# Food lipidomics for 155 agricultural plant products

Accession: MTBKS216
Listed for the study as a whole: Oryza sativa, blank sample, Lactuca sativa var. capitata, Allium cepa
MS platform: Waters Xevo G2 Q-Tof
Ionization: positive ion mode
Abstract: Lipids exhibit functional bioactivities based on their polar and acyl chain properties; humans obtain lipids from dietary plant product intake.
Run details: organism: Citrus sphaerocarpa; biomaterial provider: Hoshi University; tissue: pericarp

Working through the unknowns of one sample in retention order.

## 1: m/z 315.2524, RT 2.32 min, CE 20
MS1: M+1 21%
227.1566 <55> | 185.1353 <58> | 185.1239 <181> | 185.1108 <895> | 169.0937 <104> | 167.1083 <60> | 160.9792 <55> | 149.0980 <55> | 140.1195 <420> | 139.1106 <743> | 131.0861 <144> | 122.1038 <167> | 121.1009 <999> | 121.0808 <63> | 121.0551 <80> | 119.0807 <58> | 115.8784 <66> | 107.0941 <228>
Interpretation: The ion is C18H35O4+. A better scan would help confirm this.

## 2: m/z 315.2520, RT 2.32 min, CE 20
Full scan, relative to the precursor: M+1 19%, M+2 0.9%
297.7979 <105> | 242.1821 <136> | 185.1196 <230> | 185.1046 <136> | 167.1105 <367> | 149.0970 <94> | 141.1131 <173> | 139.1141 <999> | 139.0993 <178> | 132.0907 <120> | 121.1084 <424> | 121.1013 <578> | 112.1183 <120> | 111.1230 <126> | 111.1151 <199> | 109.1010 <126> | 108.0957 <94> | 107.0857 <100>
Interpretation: The ion is C18H35O4+. Some main peaks are unassigned, so the spectrum may be mixed.

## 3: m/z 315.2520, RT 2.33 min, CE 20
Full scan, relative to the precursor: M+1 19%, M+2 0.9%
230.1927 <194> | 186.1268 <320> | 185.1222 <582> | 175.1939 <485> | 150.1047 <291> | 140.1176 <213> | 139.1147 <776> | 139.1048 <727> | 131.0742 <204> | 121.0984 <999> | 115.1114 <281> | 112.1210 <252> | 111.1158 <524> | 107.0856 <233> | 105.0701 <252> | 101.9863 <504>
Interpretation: Peaks explained: 115.1114 C7H15O+, 111.1158 C8H15+, 105.0701 C8H9+. The ion is C18H35O4+. Some main peaks are unassigned, so the spectrum may be mixed.

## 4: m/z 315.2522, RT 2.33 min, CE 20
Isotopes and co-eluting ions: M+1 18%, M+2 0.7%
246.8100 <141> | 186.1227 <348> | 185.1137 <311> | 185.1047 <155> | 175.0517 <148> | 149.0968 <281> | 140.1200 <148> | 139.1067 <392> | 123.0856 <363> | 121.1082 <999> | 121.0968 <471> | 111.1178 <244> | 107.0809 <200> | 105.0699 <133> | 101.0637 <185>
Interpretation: The ion is C18H35O4+. A better scan would help confirm this. Some main peaks are unassigned, so the spectrum may be mixed.

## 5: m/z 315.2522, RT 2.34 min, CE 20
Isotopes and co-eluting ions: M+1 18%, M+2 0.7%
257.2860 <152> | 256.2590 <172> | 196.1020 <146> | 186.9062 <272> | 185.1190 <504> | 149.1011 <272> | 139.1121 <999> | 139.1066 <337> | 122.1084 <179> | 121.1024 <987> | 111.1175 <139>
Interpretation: Assigned ions: 139.1121 C9H15O+, 111.1175 C8H15+. [M+H]+ of C18H34O4; a weak lead is Dibutyl sebacate, CCCCOC(=O)CCCCCCCCC(=O)OCCCC or something close to it.

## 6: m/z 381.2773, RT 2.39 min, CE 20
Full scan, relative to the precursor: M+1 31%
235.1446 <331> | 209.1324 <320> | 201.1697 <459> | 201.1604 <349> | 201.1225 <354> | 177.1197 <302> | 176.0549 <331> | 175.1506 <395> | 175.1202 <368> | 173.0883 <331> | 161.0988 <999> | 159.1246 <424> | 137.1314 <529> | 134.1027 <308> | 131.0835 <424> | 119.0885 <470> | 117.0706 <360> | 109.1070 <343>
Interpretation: Fragments with one fitting formula: 117.0706 C9H9+. No formula scored well. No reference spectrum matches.

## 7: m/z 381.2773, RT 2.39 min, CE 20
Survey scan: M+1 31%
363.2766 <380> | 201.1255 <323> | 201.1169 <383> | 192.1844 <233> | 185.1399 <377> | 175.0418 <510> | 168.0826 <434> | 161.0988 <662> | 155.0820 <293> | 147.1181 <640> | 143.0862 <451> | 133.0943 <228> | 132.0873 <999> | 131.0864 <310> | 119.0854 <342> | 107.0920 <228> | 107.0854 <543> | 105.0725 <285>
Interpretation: Fragments with one fitting formula: 143.0862 C11H11+, 131.0864 C10H11+, 119.0854 C9H11+, 107.0854 C8H11+. No formula scored well. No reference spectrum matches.

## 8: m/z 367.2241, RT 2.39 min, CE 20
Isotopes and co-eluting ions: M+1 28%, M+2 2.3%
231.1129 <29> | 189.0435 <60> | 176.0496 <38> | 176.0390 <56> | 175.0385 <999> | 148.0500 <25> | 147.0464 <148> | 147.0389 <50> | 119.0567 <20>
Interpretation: No formula scored well. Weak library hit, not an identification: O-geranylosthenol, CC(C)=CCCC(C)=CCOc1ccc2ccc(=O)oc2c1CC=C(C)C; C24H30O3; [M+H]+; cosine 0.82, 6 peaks.

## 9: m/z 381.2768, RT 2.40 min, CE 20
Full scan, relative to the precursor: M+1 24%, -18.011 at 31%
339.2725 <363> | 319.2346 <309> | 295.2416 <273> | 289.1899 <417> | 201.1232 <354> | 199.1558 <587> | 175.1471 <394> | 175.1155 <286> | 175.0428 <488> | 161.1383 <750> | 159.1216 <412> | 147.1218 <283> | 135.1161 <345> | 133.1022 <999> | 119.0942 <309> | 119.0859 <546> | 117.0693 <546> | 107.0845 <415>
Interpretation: Fragments with one fitting formula: 133.1022 C10H13+, 119.0859 C9H11+, 117.0693 C9H9+. No formula scored well. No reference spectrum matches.

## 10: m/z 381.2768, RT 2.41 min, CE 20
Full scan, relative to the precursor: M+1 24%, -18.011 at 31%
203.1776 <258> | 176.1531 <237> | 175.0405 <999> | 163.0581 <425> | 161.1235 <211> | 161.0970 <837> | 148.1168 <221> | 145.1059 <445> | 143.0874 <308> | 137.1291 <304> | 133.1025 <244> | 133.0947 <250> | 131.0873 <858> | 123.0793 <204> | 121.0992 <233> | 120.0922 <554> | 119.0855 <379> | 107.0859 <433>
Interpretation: Fragments with one fitting formula: 119.0855 C9H11+, 107.0859 C8H11+. No formula scored well. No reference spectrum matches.

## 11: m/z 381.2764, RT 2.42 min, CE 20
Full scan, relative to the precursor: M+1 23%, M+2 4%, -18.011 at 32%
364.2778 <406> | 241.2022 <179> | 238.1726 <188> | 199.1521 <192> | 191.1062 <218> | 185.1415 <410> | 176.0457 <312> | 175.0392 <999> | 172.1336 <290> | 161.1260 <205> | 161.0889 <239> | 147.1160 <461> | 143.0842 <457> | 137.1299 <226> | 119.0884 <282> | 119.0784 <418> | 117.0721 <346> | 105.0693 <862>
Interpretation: Fragments with one fitting formula: 105.0693 C8H9+. No formula scored well. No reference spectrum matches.

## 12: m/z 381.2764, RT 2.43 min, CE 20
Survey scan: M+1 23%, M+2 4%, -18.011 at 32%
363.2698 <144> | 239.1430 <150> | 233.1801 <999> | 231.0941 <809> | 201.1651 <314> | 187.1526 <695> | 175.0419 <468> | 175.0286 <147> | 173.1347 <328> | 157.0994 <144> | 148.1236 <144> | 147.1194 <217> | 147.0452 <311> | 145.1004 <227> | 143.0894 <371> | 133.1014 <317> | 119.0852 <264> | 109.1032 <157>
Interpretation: Fragments with one fitting formula: 133.1014 C10H13+, 119.0852 C9H11+. No formula scored well. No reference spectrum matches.

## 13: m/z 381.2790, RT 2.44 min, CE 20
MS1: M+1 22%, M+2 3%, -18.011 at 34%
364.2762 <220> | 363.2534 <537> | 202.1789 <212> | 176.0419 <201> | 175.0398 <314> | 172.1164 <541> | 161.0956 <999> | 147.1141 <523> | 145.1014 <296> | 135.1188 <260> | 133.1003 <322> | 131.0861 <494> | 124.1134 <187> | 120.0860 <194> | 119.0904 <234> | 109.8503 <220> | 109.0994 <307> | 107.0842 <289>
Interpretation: Fragments with one fitting formula: 145.1014 C11H13+, 131.0861 C10H11+. No formula scored well. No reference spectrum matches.

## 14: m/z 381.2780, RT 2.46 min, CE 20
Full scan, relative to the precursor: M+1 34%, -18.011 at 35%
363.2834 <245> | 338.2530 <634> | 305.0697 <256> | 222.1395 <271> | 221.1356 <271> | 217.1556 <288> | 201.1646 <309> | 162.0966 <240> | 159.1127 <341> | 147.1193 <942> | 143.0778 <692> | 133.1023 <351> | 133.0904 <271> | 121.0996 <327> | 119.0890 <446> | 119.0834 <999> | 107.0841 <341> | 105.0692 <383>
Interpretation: Fragments with one fitting formula: 105.0692 C8H9+. No formula scored well. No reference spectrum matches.

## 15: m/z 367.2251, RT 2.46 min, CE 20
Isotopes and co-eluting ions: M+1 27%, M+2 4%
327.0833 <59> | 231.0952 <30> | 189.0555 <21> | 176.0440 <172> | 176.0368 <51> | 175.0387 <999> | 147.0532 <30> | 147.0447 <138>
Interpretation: No formula scored well. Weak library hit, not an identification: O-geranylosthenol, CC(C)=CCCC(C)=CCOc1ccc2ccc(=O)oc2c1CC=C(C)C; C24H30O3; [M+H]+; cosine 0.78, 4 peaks.

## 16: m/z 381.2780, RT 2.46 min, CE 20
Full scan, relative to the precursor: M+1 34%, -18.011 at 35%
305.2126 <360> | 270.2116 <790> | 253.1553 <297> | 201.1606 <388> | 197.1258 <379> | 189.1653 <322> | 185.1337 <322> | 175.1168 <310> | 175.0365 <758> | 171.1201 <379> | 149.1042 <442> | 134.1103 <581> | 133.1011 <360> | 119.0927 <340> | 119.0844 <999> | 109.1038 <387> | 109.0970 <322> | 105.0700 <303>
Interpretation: Fragments with one fitting formula: 133.1011 C10H13+, 105.0700 C8H9+. No formula scored well. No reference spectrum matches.

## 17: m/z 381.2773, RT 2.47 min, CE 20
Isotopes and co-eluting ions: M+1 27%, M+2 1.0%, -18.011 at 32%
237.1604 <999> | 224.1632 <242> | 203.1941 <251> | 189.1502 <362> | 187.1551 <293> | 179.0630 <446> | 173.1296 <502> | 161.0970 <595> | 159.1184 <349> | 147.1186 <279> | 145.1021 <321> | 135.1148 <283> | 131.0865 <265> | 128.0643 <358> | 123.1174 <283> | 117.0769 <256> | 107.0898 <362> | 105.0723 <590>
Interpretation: Assigned ions: 161.0970 C11H13O+, 145.1021 C11H13+. Best ion formula, uncertain: C26H37O2+. Some main peaks are unassigned, so the spectrum may be mixed.

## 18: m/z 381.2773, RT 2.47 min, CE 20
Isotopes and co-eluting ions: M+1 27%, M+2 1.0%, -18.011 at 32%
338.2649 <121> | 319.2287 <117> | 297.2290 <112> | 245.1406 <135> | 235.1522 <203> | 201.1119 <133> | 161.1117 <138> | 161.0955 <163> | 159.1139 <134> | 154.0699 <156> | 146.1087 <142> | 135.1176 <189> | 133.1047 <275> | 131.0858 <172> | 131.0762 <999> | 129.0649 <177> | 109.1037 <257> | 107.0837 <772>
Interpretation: Fragments with one fitting formula: 135.1176 C10H15+, 131.0858 C10H11+. No formula scored well. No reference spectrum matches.

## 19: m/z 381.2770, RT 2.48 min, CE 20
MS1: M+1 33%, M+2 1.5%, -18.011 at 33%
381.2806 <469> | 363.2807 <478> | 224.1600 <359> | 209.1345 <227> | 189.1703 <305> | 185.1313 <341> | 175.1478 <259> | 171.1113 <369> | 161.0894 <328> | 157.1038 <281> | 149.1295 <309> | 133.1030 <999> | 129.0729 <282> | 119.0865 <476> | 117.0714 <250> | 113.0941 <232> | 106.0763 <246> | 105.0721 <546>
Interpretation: Fragments with one fitting formula: 119.0865 C9H11+. No formula scored well. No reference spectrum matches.

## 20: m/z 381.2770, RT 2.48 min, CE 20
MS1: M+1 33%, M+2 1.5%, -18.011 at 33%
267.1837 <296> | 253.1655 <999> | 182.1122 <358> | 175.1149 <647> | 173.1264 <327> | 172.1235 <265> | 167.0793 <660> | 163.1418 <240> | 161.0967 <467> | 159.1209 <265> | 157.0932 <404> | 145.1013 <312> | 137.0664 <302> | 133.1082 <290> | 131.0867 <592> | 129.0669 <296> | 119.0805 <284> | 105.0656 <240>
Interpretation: Fragments with one fitting formula: 145.1013 C11H13+, 119.0805 C4H11N2O2+, 105.0656 C3H9N2O2+. No formula scored well. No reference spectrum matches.

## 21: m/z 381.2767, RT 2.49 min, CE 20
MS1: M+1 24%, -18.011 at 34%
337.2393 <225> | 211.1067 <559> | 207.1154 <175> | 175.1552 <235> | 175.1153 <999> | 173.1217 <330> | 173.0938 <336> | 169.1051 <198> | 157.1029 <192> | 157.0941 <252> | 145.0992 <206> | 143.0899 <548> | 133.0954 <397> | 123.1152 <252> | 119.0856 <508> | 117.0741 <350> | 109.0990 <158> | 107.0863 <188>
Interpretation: Fragments with one fitting formula: 119.0856 C9H11+, 107.0863 C8H11+. No formula scored well. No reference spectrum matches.

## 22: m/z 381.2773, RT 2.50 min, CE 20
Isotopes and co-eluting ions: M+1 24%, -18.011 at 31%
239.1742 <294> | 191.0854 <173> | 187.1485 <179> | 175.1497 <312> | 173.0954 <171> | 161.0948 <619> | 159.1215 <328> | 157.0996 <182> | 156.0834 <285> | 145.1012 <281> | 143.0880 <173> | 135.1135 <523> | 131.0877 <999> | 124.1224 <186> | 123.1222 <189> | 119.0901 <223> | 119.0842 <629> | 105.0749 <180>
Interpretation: Fragments with one fitting formula: 145.1012 C11H13+. No formula scored well. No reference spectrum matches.

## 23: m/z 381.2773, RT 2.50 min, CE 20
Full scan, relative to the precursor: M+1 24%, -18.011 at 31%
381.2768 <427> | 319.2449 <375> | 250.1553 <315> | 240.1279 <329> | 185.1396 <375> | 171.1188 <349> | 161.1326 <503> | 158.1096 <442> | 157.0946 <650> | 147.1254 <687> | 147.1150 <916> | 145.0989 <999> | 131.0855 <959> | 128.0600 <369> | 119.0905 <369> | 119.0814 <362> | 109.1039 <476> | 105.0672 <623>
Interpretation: Fragments with one fitting formula: 161.1326 C12H17+, 131.0855 C10H11+, 119.0814 C4H11N2O2+. No formula scored well. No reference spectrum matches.

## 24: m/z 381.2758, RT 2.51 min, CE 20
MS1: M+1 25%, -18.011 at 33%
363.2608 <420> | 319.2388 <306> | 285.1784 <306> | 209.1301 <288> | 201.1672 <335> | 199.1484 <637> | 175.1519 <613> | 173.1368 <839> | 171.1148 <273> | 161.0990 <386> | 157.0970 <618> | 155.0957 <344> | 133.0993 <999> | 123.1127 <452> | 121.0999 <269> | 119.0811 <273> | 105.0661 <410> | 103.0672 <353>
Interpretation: Fragments with one fitting formula: 119.0811 C4H11N2O2+. No formula scored well. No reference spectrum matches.

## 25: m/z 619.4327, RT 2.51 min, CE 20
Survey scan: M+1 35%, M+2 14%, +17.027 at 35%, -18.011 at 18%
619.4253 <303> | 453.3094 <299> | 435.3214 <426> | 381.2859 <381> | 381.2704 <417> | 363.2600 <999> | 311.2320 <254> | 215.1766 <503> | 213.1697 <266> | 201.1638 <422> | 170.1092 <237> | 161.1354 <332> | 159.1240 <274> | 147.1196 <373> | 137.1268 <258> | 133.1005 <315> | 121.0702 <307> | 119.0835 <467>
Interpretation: Best ion formula, uncertain: C40H59O5+. This ion alone may not settle the call. Some main peaks are unassigned, so the spectrum may be mixed.
